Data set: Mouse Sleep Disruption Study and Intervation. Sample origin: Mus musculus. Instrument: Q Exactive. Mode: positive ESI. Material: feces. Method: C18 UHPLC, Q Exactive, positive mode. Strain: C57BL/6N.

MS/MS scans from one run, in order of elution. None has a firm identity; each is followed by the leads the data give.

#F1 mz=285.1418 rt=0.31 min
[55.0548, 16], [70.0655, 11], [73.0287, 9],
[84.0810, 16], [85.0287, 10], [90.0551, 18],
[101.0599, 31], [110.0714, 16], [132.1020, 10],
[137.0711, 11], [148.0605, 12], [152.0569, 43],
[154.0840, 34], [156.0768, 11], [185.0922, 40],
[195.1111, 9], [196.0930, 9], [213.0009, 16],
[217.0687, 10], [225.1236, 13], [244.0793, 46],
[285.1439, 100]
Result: Ion formula probably C11H22N2NaO5+. This ion alone may not settle the call.
Peaks: m/z 285.1439 precursor; m/z 225.1236 C11H17N2O3+ (H5NaO2 lost); m/z 195.1111 C8H16N2NaO2+ (C3H6O3 lost); m/z 185.0922 C8H13N2O3+ (C3H9NaO2 lost); m/z 154.0840 C6H13NNaO2+ (C5H9NO3 lost); m/z 148.0605 C5H10NO4+ (C6H12NNaO lost); m/z 137.0711 C7H9N2O+ (C4H13NaO4 lost); m/z 132.1020 C6H14NO2+ (C5H8NNaO3 lost); m/z 101.0599 C5H9O2+ (C6H13N2NaO3 lost); m/z 90.0551 C3H8NO2+ (C8H14NNaO3 lost); m/z 85.0287 C4H5O2+; m/z 84.0810 C5H10N+; m/z 73.0287 C3H5O2+; m/z 70.0655 C4H8N+; m/z 55.0548 C4H7+

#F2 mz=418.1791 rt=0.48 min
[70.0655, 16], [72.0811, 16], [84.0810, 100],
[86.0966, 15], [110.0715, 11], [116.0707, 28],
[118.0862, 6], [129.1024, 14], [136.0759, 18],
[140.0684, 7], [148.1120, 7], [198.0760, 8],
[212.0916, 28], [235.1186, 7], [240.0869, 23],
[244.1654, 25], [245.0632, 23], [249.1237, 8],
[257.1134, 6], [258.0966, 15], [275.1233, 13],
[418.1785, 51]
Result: Low-mass fragments fit 148.1120 C10H14N+, 118.0862 C5H12NO2+, 116.0707 C5H10NO2+, 86.0966 C5H12N+, 84.0810 C5H10N+, 72.0811 C4H10N+, 70.0655 C4H8N+. Often a marker: 86.0966 (leucine or isoleucine immonium), 84.0810 (lysine or pipecolate immonium), 70.0655 (proline immonium); isomers are possible.

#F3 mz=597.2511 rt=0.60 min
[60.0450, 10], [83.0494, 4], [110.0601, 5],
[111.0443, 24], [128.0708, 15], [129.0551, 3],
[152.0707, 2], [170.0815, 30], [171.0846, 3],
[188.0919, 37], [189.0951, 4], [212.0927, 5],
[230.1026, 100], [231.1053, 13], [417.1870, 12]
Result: Neutral losses: C6H12O6 to 417.1870. Low-mass fragments fit 60.0450 C2H6NO+.
